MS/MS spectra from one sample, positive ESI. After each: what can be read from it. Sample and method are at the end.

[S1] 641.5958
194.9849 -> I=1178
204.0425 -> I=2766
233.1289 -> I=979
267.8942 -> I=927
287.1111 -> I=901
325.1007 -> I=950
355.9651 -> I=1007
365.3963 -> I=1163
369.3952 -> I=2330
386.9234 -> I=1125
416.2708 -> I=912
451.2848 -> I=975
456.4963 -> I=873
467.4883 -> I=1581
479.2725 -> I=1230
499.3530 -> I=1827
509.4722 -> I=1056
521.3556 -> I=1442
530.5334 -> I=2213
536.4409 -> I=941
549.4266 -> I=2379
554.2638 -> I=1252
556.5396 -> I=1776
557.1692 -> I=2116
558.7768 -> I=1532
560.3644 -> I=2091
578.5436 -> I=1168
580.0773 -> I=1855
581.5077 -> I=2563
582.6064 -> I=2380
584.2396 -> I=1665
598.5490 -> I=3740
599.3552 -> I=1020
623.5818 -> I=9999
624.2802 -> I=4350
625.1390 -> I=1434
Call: Ion formula probably C40H78N2NaO2+. Another ion of the same compound would help confirm this. Observed at 1817 s.

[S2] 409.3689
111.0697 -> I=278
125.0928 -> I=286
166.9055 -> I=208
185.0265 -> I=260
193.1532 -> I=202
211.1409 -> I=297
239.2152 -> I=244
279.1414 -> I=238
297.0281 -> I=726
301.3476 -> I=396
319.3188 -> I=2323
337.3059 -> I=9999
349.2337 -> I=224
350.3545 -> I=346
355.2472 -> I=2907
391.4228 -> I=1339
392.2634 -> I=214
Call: Ion formula C26H49O3+; adduct and structure open. This scan alone may not settle the call. Some main peaks are unassigned, so the spectrum may be mixed. Observed at 1779 s.

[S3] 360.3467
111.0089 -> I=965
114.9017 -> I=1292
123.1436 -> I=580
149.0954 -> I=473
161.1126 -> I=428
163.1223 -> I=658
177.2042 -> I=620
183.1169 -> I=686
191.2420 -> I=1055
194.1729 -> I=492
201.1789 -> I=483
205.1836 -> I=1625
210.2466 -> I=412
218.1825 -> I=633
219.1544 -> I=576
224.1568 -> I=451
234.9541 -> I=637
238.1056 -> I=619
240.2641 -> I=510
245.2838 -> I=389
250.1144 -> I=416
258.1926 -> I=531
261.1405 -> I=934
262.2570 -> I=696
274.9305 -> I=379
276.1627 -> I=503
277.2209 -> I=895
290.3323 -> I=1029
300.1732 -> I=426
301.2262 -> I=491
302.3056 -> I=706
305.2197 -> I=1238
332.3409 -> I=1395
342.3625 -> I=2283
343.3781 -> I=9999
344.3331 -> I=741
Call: Ion formula probably C21H46NO3+. This scan alone may not settle the call. Some main peaks are unassigned, so the spectrum may be mixed. Observed at 1776 s.

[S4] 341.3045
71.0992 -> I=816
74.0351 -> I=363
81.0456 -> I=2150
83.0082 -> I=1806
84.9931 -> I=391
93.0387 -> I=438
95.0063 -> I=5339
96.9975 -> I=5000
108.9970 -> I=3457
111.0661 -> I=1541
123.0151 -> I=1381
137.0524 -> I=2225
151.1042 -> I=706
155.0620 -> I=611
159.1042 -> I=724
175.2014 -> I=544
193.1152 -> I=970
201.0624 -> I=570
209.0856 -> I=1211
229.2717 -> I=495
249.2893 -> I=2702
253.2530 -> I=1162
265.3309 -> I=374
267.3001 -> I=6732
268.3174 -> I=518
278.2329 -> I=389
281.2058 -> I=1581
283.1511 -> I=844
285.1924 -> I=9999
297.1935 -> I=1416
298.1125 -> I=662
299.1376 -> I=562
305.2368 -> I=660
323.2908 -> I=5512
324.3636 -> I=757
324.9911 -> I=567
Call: Ion formula C21H41O3+; adduct and structure open. This scan alone may not settle the call. Observed at 1801 s.

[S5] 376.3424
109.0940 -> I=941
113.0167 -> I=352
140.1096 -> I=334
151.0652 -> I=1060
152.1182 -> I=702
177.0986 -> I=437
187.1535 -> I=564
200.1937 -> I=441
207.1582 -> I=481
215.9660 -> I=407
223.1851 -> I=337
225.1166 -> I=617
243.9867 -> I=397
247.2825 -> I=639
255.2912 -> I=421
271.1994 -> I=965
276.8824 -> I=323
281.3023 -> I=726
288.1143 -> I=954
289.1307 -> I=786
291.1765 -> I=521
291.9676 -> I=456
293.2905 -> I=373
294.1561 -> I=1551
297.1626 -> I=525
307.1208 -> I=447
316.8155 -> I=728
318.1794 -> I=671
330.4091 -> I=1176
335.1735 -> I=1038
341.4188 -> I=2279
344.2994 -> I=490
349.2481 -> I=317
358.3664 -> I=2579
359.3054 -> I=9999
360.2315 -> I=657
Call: Ion formula probably C21H46NO4+. This scan alone may not settle the call. Observed at 1835 s.

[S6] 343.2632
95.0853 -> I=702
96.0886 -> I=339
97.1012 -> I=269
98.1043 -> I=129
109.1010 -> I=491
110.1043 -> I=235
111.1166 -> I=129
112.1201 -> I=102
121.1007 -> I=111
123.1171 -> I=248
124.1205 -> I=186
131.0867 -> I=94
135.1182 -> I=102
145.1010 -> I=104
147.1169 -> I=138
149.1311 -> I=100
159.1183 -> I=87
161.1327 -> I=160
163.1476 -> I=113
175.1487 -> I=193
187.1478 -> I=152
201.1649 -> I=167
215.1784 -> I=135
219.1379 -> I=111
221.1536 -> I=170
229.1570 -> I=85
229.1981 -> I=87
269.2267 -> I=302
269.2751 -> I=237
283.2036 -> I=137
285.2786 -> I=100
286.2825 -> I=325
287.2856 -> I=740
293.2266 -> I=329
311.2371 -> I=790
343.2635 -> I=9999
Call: Tentatively the lipid FA 22:6 methyl ester (C23H34O2, [M+H]+). (p = 0.56). Observed at 1854 s.
Peak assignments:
- m/z 343.2635 C23H35O2+ (precursor)
- m/z 311.2371 C22H31O+ loss of CH4O
- m/z 293.2266 C22H29+ loss of CH6O2
- m/z 269.2267 C20H29+ loss of C3H6O2
- m/z 221.1536 C14H21O2+
- m/z 219.1379 C14H19O2+
- m/z 187.1478 C14H19+
- m/z 175.1487 C13H19+
- m/z 163.1476 C12H19+
- m/z 161.1327 C12H17+
- m/z 147.1169 C11H15+
- m/z 145.1010 C11H13+
- m/z 123.1171 C9H15+
- m/z 121.1007 C9H13+
- m/z 111.1166 C8H15+
- m/z 109.1010 C8H13+
- m/z 97.1012 C7H13+
- m/z 95.0853 C7H11+

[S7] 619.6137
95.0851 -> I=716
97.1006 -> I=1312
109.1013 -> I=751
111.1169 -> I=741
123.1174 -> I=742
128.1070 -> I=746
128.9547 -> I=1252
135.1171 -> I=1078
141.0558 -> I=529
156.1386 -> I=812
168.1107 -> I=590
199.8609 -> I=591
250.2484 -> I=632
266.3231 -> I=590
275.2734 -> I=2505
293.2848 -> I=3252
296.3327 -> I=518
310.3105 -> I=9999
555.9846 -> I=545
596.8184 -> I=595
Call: Ion formula probably C40H79N2O2+. (p = 0.80). Observed at 1804 s.
Peak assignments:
- m/z 310.3105 C20H40NO+
- m/z 293.2848 C20H37O+
- m/z 275.2734 C20H35+
- m/z 156.1386 C9H18NO+
- m/z 135.1171 C10H15+
- m/z 128.1070 C7H14NO+
- m/z 123.1174 C9H15+
- m/z 111.1169 C8H15+
- m/z 109.1013 C8H13+
- m/z 97.1006 C7H13+
- m/z 95.0851 C7H11+

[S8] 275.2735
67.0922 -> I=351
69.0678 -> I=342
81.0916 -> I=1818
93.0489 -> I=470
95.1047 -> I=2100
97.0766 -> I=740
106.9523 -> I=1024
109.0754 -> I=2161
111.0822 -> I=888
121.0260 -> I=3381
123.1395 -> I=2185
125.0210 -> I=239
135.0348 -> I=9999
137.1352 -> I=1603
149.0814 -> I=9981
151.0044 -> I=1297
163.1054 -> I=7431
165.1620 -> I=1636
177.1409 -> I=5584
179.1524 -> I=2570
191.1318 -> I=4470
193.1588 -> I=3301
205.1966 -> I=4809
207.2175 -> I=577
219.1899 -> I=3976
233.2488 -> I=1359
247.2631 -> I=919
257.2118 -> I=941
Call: Ion formula C20H35+; adduct and structure open. This scan alone may not settle the call. Some main peaks are unassigned, so the spectrum may be mixed. Observed at 1811 s.

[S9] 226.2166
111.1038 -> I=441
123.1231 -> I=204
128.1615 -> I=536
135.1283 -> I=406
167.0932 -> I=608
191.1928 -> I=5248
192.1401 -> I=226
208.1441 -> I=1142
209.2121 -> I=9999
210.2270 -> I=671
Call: Ion formula C14H28NO+; adduct and structure open. This scan alone may not settle the call. Observed at 1830 s.

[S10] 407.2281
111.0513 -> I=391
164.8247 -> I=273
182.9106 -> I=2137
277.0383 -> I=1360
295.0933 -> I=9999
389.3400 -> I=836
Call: Ion formula C20H39O4S2+; adduct and structure open. This scan alone may not settle the call. Some main peaks are unassigned, so the spectrum may be mixed. Observed at 1799 s.

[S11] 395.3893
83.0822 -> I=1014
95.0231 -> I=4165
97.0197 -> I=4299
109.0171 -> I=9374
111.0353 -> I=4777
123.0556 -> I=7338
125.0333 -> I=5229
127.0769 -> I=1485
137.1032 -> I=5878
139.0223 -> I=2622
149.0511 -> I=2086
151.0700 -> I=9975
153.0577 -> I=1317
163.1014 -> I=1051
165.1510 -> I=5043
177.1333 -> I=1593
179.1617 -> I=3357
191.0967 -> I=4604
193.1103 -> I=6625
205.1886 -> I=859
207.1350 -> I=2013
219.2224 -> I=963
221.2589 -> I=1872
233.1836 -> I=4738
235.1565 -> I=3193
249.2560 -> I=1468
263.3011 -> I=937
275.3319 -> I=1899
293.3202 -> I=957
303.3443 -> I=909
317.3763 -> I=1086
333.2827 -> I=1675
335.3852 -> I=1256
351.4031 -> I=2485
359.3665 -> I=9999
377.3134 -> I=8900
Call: Ion formula C26H51O2+; adduct and structure open. This scan alone may not settle the call. Some main peaks are unassigned, so the spectrum may be mixed. Observed at 1775 s.

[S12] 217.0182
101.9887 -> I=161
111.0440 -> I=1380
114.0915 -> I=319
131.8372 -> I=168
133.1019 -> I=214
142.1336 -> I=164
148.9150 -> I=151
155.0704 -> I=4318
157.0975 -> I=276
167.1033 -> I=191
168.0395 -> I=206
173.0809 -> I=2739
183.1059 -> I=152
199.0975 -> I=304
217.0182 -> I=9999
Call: By mass alone: 111.0440 C6H7O2+. Observed at 1859 s.

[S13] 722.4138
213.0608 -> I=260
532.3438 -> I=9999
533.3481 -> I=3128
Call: Tentatively Antioxidant TH-1790, Cc1cc(C(C)(C)C)c(O)c(C)c1Cn1c(=O)n(Cc2c(C)cc(C(C)(C)C)c(O)c2C)c(=O)n(Cc2c(C)cc(C(C)(C)C)c(O)c2C)c1=O (C42H57N3O6, [M+Na]+). Likely class: Benzene and substituted derivatives. This scan alone may not settle the call. (p = 0.53). Observed at 1815 s.
Possible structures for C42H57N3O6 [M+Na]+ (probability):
- Antioxidant TH-1790, Cc1cc(C(C)(C)C)c(O)c(C)c1Cn1c(=O)n(Cc2c(C)cc(C(C)(C)C)c(O)c2C)c(=O)n(Cc2c(C)cc(C(C)(C)C)c(O)c2C)c1=O 0.53
- CCc1cc(Cn2c(=O)n(Cc3cc(CC)c(O)c(C(C)(C)C)c3)c(=O)n(Cc3cc(CC)c(O)c(C(C)(C)C)c3)c2=O)cc(C(C)(C)C)c1O 0.03
- CC(C)c1cc(Cn2c(=O)n(Cc3cc(C(C)C)c(O)c(C(C)C)c3)c(=O)n(Cc3cc(C(C)C)c(O)c(C(C)C)c3)c2=O)cc(C(C)C)c1O 0.03
- other 0.41
Peak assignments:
- m/z 532.3438 C34H46NO4+

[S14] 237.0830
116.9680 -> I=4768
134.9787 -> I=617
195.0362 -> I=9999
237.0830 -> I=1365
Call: Likely calcium adduct ion: CaC8H21O3S+. (p = 0.93). Observed at 1765 s.

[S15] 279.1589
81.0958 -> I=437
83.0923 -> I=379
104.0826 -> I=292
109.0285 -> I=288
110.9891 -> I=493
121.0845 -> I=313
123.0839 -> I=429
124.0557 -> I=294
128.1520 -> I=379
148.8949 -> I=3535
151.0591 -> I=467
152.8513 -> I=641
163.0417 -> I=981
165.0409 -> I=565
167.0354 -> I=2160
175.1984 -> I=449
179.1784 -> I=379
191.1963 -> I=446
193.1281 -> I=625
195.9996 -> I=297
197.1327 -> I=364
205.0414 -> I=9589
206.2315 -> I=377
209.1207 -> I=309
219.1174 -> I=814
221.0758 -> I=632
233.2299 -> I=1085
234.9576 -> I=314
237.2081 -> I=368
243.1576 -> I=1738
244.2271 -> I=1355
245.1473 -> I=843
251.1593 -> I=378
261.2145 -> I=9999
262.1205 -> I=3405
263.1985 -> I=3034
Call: Ion formula C16H23O4+; adduct and structure open. This scan alone may not settle the call. Some main peaks are unassigned, so the spectrum may be mixed. Observed at 1753 s.

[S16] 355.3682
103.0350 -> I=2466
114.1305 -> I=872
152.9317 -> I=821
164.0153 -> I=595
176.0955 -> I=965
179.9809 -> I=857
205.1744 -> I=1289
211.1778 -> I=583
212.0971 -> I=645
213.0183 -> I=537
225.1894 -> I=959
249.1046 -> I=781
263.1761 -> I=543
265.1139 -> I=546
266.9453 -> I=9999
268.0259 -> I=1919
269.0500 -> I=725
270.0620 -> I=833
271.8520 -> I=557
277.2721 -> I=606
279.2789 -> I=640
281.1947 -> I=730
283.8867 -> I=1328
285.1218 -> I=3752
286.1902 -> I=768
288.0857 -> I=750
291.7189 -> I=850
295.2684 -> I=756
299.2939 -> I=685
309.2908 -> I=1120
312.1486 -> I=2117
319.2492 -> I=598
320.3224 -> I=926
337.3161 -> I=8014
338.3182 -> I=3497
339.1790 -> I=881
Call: Likely siloxane background ion. This scan alone may not settle the call. (p = 0.93). Observed at 1807 s.

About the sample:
Source: Homo sapiens
Instrument: LTQ Orbitrap Velos
Study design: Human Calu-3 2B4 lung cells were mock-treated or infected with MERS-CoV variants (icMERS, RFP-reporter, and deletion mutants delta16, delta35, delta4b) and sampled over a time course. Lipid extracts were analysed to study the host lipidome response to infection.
Sample metadata: time: 3 hours; method: lipidomics, positive mode; material: Calu-3 2B4 cells; treatment: MERS-CoV delta4b mutant infection
Title: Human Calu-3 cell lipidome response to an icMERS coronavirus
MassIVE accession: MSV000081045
